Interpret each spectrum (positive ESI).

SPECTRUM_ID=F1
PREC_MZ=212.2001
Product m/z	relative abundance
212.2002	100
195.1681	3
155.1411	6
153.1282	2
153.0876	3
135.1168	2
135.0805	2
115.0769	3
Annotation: Ion formula probably C13H26NO+. tR 4.0 min.

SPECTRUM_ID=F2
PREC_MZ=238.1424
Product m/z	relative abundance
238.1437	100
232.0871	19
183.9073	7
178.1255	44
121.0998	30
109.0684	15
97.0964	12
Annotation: Ion formula probably C13H20NO3+. This scan alone may not settle the call. tR 4.5 min.

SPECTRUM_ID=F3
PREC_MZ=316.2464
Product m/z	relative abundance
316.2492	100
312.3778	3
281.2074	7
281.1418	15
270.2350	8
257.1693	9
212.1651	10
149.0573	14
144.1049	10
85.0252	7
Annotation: Ion formula probably C17H34NO4+. This scan alone may not settle the call. tR 4.4 min.

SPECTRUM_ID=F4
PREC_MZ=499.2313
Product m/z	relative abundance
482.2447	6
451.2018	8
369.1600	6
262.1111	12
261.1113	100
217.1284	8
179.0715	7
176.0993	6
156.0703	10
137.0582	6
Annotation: Ion formula probably C26H36NaO8+. This scan alone may not settle the call. tR 4.1 min.
Assigned peaks: 261.1113 C15H17O4+ | 137.0582 C8H9O2+

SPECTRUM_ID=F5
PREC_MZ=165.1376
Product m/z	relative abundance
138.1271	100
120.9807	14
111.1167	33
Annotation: Ion C10H17N2+, likely [M+H]+ of C10H16N2; structure open. tR 4.3 min.
Assigned peaks: 138.1271 C9H16N+ loss of HCN | 111.1167 C8H15+ loss of C2H2N2
Possible structures for C10H16N2 [M+H]+ (probability): 13% 1,8-diisocyanooctane, [C-]#[N+]CCCCCCCC[N+]#[C-] | 6% 2,5-diisocyano-2,5-dimethylhexane, [C-]#[N+]C(C)(C)CCC(C)(C)[N+]#[C-] | 6% 2,2,5,5-tetramethylhexanedinitrile, CC(C)(C#N)CCC(C)(C)C#N | 75% none of these

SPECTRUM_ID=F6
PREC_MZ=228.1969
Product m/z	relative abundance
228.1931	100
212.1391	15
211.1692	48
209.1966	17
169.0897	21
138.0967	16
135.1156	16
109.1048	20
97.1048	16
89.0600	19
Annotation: Ion formula C13H26NO2+; adduct and structure open. This scan alone may not settle the call. tR 4.4 min.

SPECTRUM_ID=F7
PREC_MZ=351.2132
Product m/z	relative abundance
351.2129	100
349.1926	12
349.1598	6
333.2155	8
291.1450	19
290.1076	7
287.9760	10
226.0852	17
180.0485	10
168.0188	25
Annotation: Ion formula probably C20H31O5+. This scan alone may not settle the call. tR 4.4 min.

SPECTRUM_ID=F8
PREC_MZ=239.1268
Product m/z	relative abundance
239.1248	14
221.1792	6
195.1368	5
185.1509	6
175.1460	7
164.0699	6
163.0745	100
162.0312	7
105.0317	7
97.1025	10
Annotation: Ion C13H19O4+, likely [M+H]+ of C13H18O4; structure open. tR 4.0 min.
Assigned peaks: 239.1248 C13H19O4+ precursor | 195.1368 C12H19O2+ loss of CO2 | 163.0745 C10H11O2+ loss of C3H8O2 | 105.0317 C7H5O+ loss of C6H14O3
Possible structures for C13H18O4 [M+H]+ (probability): 9% 1-(2-hydroxypropoxy)propan-2-yl benzoate, CC(O)COCC(C)OC(=O)c1ccccc1 | 4% 3-(3-hydroxypropoxy)propyl benzoate, O=C(OCCCOCCCO)c1ccccc1 | 87% none of these

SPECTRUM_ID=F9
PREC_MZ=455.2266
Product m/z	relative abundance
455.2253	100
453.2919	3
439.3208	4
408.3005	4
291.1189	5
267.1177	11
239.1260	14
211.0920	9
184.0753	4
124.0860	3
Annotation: Ion formula probably C21H36NaO9+. tR 4.3 min.
Assigned peaks: 455.2253 C21H36NaO9+ precursor | 291.1189 C14H20NaO5+ loss of C7H16O4 | 267.1177 C12H20NaO5+ loss of C9H16O4 | 211.0920 C9H16NaO4+

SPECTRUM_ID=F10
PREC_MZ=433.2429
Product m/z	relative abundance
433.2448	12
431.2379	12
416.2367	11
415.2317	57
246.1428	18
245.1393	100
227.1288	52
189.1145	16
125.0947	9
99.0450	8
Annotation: Ion formula probably C21H37O9+. This scan alone may not settle the call. tR 4.3 min.

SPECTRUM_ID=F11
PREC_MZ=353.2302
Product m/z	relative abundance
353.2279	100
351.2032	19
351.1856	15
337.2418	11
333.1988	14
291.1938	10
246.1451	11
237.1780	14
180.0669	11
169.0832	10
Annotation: Ion formula probably C20H33O5+. This scan alone may not settle the call. tR 4.2 min.

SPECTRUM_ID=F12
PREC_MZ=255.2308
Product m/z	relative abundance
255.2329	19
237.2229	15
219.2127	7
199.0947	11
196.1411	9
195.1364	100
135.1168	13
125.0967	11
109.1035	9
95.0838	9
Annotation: Ion C16H31O2+, likely [M+H]+ of C16H30O2; structure open. tR 4.5 min.

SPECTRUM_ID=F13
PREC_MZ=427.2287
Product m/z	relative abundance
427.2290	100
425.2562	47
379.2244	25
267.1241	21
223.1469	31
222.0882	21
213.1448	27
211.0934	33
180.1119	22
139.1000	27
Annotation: Ion formula C20H36NaO8+; adduct and structure open. This ion alone may not settle the call. tR 4.1 min.

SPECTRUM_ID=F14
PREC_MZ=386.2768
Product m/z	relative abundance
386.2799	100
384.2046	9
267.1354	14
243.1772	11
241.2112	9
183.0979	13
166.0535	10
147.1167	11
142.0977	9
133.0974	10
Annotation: Ion formula probably C23H36N3O2+. This scan alone may not settle the call. tR 4.4 min.

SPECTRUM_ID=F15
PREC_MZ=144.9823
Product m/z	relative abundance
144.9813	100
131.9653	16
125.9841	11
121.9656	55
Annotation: Ion formula probably C5H2N2NaS+. This scan alone may not settle the call. tR 4.5 min.

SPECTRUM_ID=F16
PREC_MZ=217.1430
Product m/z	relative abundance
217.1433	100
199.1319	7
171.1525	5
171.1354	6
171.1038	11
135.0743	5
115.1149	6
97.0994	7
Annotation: Ion C11H21O4+, likely [M+H]+ of C11H20O4; structure open. tR 4.3 min.

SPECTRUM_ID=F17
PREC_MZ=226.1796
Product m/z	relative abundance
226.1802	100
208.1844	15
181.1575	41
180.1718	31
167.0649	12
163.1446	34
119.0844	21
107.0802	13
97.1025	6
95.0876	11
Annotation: Ion formula probably C13H24NO2+. tR 4.1 min.

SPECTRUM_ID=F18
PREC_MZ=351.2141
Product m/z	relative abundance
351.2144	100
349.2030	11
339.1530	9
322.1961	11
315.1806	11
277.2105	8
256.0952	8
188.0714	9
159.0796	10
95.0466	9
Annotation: Ion formula C20H31O5+; adduct and structure open. This scan alone may not settle the call. tR 4.0 min.

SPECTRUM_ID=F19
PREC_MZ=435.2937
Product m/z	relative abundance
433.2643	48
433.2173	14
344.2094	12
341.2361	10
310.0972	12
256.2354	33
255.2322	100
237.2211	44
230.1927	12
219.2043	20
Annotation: Ion formula probably C22H43O8+. tR 4.5 min.

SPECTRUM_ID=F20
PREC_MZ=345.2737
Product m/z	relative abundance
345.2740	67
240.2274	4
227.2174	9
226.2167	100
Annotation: [M+H]+ of C18H36N2O4; a weak lead is CCCCCCCCCCCC(=O)NCCN(CCO)CC(=O)O or something close to it. This scan alone may not settle the call. tR 4.5 min.
Assigned peaks: 345.2740 C18H37N2O4+ precursor | 226.2167 C14H28NO+ loss of C4H9NO3
Possible structures for C18H36N2O4 [M+H]+ (probability): 62% CCCCCCCCCCCC(=O)NCCN(CCO)CC(=O)O | 38% none of these

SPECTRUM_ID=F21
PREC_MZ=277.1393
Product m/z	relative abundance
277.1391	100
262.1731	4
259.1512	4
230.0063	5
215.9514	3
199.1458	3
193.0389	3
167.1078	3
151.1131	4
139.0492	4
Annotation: Ion formula probably C14H22NaO4+. This scan alone may not settle the call. tR 4.5 min.

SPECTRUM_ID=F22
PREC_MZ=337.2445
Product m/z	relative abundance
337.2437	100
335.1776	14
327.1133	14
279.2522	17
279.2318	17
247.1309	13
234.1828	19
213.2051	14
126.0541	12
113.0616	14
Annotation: Ion formula probably C17H34N2NaO3+. This scan alone may not settle the call. tR 4.0 min.

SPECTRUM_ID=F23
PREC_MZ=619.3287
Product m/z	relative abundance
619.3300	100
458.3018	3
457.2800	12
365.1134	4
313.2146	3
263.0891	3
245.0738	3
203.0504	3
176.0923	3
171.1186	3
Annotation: Ion formula probably C28H52NaO13+. This ion alone may not settle the call. tR 4.5 min.

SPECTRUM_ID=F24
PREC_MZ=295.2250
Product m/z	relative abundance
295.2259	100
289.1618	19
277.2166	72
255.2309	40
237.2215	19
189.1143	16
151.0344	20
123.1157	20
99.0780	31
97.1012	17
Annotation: Ion formula probably C18H31O3+. tR 4.1 min.

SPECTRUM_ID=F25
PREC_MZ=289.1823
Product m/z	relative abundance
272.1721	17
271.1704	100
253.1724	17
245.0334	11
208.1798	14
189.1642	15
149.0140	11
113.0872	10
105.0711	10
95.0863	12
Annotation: Ion C15H29O3S+, likely [M+H]+ of C15H28O3S; structure open. This scan alone may not settle the call. tR 4.5 min.
Assigned peaks: 271.1704 C15H27O2S+ loss of H2O | 189.1642 C14H21+ loss of CH8O3S | 95.0863 C7H11+ loss of C8H18O3S

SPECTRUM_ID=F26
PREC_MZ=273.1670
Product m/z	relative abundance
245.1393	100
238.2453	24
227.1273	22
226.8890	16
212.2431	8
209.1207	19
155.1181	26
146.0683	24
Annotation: Ion formula probably C14H25O5+. This scan alone may not settle the call. tR 4.3 min.

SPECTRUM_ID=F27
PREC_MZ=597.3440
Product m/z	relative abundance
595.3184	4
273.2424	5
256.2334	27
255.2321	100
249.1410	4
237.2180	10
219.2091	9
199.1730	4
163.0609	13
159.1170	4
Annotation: Ion formula probably C28H53O13+. This scan alone may not settle the call. tR 4.4 min.
Assigned peaks: 273.2424 C16H33O3+ | 255.2321 C16H31O2+ | 219.2091 C16H27+
Possible structures for C28H52O13 [M+H]+ (probability): 11% COC(=O)CCCCCCCCCCCCCCOC1OC(CO)C(OC2OC(CO)C(O)C(O)C2O)C(O)C1O | 9% CC(CCCCCCCCCCCCCC(=O)O)OC1OC(CO)C(O)C(O)C1OC1OC(CO)C(O)C(O)C1O | 8% COC(=O)CCCCCCCCCCCCCCOC1OC(COC2OC(CO)C(O)C(O)C2O)C(O)C(O)C1O | 5% O=C(O)CCCCCCCCCCCCCCCOC1OC(CO)C(O)C(O)C1OC1OC(CO)C(O)C(O)C1O | 4% CCCCCCCC(O)C(CCCCCC)C(=O)OCC1OC(OC2OC(CO)C(O)C(O)C2O)C(O)C(O)C1O | 63% none of these

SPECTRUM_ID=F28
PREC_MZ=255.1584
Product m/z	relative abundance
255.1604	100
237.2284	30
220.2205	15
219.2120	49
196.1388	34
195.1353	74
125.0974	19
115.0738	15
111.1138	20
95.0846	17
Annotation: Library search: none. No formula scored well. Neutral losses: C2H4O2 to 195.1353. tR 4.5 min.

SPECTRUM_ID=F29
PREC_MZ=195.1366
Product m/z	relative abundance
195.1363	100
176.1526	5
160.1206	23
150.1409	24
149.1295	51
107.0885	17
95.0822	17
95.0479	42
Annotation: Ion formula C12H19O2+; adduct and structure open. This scan alone may not settle the call. tR 4.2 min.

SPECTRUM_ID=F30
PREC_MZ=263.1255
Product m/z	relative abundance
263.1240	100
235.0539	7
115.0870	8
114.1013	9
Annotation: Ion formula probably C13H20NaO4+. This scan alone may not settle the call. tR 4.5 min.

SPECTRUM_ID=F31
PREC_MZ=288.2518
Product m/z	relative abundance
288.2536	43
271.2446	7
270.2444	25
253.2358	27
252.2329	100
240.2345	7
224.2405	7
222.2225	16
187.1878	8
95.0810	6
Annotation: Ion formula C16H34NO3+; adduct and structure open. This scan alone may not settle the call. tR 4.3 min.
Assigned peaks: 288.2536 C16H34NO3+ precursor | 252.2329 C16H30NO+ loss of 2 H2O

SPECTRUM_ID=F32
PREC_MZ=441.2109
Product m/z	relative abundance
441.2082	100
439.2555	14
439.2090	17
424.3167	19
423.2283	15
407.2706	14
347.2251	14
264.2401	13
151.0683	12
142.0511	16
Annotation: Ion formula probably C20H34NaO9+. This ion alone may not settle the call. Much of the strong signal is not assigned to this ion. tR 4.1 min.

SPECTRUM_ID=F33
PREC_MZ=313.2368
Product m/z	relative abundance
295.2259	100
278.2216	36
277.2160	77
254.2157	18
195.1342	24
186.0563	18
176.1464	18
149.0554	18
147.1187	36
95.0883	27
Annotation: Ion C18H33O4+, likely [M+H]+ of C18H32O4; structure open. Much of the strong signal is not assigned to this ion. tR 4.2 min.

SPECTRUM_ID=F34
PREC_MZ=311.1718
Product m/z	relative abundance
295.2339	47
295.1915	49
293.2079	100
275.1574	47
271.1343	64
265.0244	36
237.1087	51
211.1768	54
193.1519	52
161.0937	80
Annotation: Ion formula probably C17H24N2NaO2+. This ion alone may not settle the call. tR 4.5 min.

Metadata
Sample origin: Homo sapiens
Mass spectrometer: maXis
Preparation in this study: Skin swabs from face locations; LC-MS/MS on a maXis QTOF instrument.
Treatment: Colgate facial cleanser
Material: facial skin swab
Time: day 14, 4 hours after use
Data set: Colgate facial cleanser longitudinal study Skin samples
Keywords: Facial cleanser, skin, temporal
